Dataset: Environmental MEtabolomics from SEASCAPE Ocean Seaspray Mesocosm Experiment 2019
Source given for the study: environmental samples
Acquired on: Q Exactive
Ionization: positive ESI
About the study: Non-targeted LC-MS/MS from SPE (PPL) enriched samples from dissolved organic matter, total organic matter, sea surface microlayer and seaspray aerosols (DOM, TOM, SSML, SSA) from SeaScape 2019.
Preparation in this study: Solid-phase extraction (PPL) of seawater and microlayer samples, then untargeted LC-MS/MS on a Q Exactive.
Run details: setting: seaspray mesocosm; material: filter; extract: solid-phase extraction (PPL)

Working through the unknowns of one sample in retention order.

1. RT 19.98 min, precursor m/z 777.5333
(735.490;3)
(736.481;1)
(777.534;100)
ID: Best ion formula, uncertain: C39H78NaO13+. This ion alone may not settle the call.

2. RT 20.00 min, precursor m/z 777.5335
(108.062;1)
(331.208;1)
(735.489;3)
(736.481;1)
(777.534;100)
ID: Best ion formula, uncertain: C39H78NaO13+. This ion alone may not settle the call.

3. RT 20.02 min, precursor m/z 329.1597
(69.069;43) <C5H9+>
(81.069;51) <C6H9+>
(83.085;100) <C6H11+>
(109.100;60) <C8H13+>
(119.085;59) <C9H11+>
(133.100;37)
(145.101;36) <C11H13+>
(149.096;36) <C10H13O+>
(157.101;41) <C12H13+>
(159.116;37) <C12H15+>
(161.132;32) <C12H17+>
(175.111;33) <C12H15O+>
(187.110;65)
(187.146;38)
(189.126;34) <C13H17O+>
(269.187;46)
(311.199;36)
(311.236;98)
ID: Best ion formula, uncertain: C16H25O7+.

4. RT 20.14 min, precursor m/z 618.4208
(57.070;2)
(59.049;9) <C3H7O+>
(71.085;10) <C5H11+>
(85.101;7) <C6H13+>
(87.044;6) <C4H7O2+>
(89.059;3)
(91.054;2)
(117.055;100) <C5H9O3+>
(121.065;10) <C8H9O+>
(133.087;3)
(135.080;2)
(147.081;7) <C10H11O+>
(149.096;3)
(161.081;4) <C7H13O4+>
(165.091;5) <C10H13O2+>
(247.206;27) <C17H27O+>
(291.232;11) <C19H31O2+>
(309.327;2)
ID: [M+NH4]+ of C32H56O10; a weak lead is CCCCCCCCCc1ccc(OCCOCCOCCOCCOCCOCCOCCOCC(=O)OC)cc1 or something close to it. Likely class: Phenol ethers.
Possible structures for C32H56O10 [M+NH4]+ (probability): 35% CCCCCCCCCc1ccc(OCCOCCOCCOCCOCCOCCOCCOCC(=O)OC)cc1; 7% CCCCCCCCCc1ccc(OCCOCCOCCOCCOCCOCCOCCOCCC(=O)O)cc1; 58% none of these

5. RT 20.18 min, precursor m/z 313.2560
(69.070;6) <C5H9+>
(81.070;7) <C6H9+>
(83.085;10) <C6H11+>
(95.085;9) <C7H11+>
(97.101;8) <C7H13+>
(101.042;3) <C5H9S+>
(105.037;3) <C4H9OS+>
(109.101;9) <C8H13+>
(111.117;7) <C8H15+>
(123.117;11) <C9H15+>
(125.132;4) <C9H17+>
(137.132;16) <C10H17+>
(151.148;4) <C11H19+>
(161.100;3) <C8H17OS+>
(175.115;9) <C9H19OS+>
(231.178;3) <C13H27OS+ (C6H10 lost)>
(263.274;3) <C19H35+ (H2OS lost)>
(313.257;100) <C19H37OS+ (precursor)>
ID: Best ion formula, uncertain: C19H37OS+.

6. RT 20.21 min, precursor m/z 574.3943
(57.070;2)
(59.049;10) <C3H7O+>
(71.085;9) <C5H11+>
(85.101;8) <C6H13+>
(87.044;5) <C4H7O2+>
(89.059;4)
(117.054;100) <C5H9O3+>
(121.065;12) <C8H9O+>
(133.085;2)
(135.081;3)
(147.080;6) <C10H11O+>
(149.096;3)
(161.081;5) <C7H13O4+>
(163.112;2)
(165.091;6) <C10H13O2+>
(209.117;1)
(247.206;25) <C17H27O+>
(291.232;12) <C19H31O2+>
ID: [M+NH4]+ of C30H52O9; a weak lead is CCCCCCCCCc1ccc(OCCOCCOCCOCCOCCOCCOCC(=O)OC)cc1 or something close to it. Likely class: Phenol ethers.
Possible structures for C30H52O9 [M+NH4]+ (probability): 41% CCCCCCCCCc1ccc(OCCOCCOCCOCCOCCOCCOCC(=O)OC)cc1; 19% CCCCCCCCCc1ccc(OCCOCCOCCOCCOCCOCCOCCC(=O)O)cc1; 40% none of these

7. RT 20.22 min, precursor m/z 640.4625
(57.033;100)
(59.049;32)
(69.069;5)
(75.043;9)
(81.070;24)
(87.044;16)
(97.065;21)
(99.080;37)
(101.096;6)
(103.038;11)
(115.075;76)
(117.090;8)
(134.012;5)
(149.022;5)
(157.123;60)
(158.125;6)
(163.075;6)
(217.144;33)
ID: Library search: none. Ranked ion formulas (unconfirmed): C32H66NO11+ (79% of fragment height). By mass alone: 157.123 C9H17O2+, 115.075 C6H11O2+, 101.096 C6H13O+, 99.080 C6H11O+, 97.065 C6H9O+, 87.044 C4H7O2+, 81.070 C6H9+, 69.069 C5H9+, 59.049 C3H7O+, 57.033 C3H5O+.

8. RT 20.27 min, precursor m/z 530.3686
(57.070;2)
(59.049;8) <C3H7O+>
(71.085;9) <C5H11+>
(85.101;8) <C6H13+>
(87.044;5) <C4H7O2+>
(89.059;3)
(117.055;100) <C5H9O3+>
(121.065;13) <C8H9O+>
(131.070;2)
(133.086;2)
(135.080;3)
(147.080;6) <C10H11O+>
(149.023;3)
(149.096;2)
(161.081;4) <C7H13O4+>
(165.091;7) <C10H13O2+>
(247.206;23) <C17H27O+>
(291.232;11) <C19H31O2+>
ID: [M+NH4]+ of C28H48O8; a weak lead is CCCCCCCCCc1ccc(OCCOCCOCCOCCOCCOCC(=O)OC)cc1 or something close to it.
Possible structures for C28H48O8 [M+NH4]+ (probability): 27% CCCCCCCCCc1ccc(OCCOCCOCCOCCOCCOCC(=O)OC)cc1; 9% CCCCCCC(C)(C)c1ccc(OCCOCCOCCOCCOCCOCC(=O)OC)cc1 (in silico); 64% none of these
